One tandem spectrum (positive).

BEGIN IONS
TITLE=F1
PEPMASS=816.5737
603.5339 999 C39H71O4+
604.5397 349
575.5057 121 C37H67O4+
605.5466 97
265.2544 90
184.0732 79 C5H15NO4P+
263.2379 72 C18H31O+
185.0717 72
601.5191 70 C39H69O4+
576.5120 61 C33H71NO4P+
603.6340 61
340.1494 57
333.1978 49
666.4422 49
399.1390 49
350.0199 48
673.3672 47
239.1379 47
814.5471 47
382.3145 46
337.2974 45
413.2633 45
END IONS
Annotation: Probably PS 38:2, C44H82NO10P, as [M+H]+. It comes off at 9.4 min.

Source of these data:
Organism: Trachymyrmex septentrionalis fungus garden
Mass spectrometer: maXis
Material: fungus garden
Method: C18 reversed phase, ESI, maXis Q-TOF
Extract: dichloromethane/methanol
Data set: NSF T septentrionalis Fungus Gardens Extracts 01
